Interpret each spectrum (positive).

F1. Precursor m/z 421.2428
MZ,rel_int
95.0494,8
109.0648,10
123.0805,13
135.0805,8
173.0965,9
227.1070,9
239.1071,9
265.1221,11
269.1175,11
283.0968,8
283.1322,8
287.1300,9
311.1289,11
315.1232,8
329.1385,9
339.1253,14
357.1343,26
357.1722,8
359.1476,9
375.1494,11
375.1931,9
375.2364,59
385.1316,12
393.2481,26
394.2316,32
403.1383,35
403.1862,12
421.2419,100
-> The ion is C19H34N4NaO5+. This ion alone may not settle the call. Observed at 244 s.

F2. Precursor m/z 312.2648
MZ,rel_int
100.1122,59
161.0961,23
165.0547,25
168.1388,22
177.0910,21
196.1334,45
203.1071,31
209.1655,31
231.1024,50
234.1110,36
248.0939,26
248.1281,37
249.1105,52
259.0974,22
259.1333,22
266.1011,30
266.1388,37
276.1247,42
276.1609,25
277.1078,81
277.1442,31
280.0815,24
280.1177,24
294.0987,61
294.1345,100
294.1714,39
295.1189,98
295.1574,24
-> Low-mass fragments fit 168.1388 C10H18NO+, 100.1122 C6H14N+. No confident formula. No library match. Observed at 248 s.

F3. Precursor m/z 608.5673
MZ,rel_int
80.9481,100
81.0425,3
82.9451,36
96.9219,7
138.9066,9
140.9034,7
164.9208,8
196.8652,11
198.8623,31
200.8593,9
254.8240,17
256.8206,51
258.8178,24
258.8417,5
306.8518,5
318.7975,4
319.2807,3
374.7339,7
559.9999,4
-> Reads as inorganic or metal-containing ion. Confidence 0.80. Observed at 39 s.

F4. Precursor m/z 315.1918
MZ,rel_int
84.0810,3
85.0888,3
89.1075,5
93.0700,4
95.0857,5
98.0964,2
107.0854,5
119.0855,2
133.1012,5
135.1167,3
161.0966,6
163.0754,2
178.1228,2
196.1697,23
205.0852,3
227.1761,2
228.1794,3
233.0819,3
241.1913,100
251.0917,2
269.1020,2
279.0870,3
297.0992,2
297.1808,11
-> Tentative composition C15H27N2O5+. The call may need more than this one scan. Confidence 0.74. Observed at 174 s.
Peak formulas, by exact mass: 89.1075 C4H13N2+; 95.0857 C7H11+; 107.0854 C8H11+; 133.1012 C10H13+ loss of C5H14N2O5; 161.0966 C11H13O+ loss of C4H14N2O4; 196.1697 C12H22NO+ loss of C3H5NO4; 241.1913 C13H25N2O2+ loss of C2H2O3; 297.1808 C15H25N2O4+ loss of H2O

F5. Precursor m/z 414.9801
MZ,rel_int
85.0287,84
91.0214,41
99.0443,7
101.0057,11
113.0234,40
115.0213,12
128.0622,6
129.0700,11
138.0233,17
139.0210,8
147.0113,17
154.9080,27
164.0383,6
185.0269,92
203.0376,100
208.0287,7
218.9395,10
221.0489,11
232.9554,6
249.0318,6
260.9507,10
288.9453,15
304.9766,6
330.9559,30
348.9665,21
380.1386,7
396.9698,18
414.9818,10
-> Neutral losses: H2O to 396.9698. Low-mass fragments fit 129.0700 C10H9+, 113.0234 C5H5O3+, 99.0443 C5H7O2+, 85.0287 C4H5O2+. Formula candidates: C17H13Cl2O6S+ (95% of fragment height). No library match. Observed at 270 s.

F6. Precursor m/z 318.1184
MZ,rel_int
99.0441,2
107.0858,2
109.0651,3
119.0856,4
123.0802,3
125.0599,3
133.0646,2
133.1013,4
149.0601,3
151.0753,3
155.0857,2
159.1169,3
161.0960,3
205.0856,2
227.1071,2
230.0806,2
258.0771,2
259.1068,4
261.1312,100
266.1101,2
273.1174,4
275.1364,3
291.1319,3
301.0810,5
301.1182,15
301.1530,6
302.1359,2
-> Tentative composition C13H20NO8+. The call may need more than this one scan. Much of the strong signal is not assigned to this ion. Observed at 178 s.

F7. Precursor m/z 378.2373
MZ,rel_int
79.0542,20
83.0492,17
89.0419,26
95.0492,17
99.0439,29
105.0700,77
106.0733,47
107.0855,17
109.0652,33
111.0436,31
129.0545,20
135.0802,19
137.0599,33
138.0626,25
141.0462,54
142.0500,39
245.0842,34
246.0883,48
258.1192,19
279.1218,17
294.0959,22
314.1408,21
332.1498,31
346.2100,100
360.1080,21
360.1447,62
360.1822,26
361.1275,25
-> Low-mass fragments fit 142.0500 C6H8NO3+, 135.0802 C9H11O+, 129.0545 C6H9O3+, 109.0652 C7H9O+, 107.0855 C8H11+, 105.0700 C8H9+, 99.0439 C5H7O2+, 95.0492 C6H7O+, 83.0492 C5H7O+, 79.0542 C6H7+. No confident formula. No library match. Observed at 286 s.

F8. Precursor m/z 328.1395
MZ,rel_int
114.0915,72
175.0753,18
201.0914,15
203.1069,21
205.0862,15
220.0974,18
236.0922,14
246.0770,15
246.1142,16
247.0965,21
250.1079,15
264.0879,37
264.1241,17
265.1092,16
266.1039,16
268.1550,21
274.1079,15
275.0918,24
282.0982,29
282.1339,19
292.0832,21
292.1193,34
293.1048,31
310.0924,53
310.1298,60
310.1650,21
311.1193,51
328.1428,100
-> Neutral losses: H2O to 310.1298, 2 H2O to 292.1193, CH2O2 to 282.1339, C2H6O to 282.0982. Low-mass fragments fit 114.0915 C6H12NO+. No confident formula. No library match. Observed at 158 s.

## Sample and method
Source given for the study: environmental samples
MS platform: Q Exactive
Preparation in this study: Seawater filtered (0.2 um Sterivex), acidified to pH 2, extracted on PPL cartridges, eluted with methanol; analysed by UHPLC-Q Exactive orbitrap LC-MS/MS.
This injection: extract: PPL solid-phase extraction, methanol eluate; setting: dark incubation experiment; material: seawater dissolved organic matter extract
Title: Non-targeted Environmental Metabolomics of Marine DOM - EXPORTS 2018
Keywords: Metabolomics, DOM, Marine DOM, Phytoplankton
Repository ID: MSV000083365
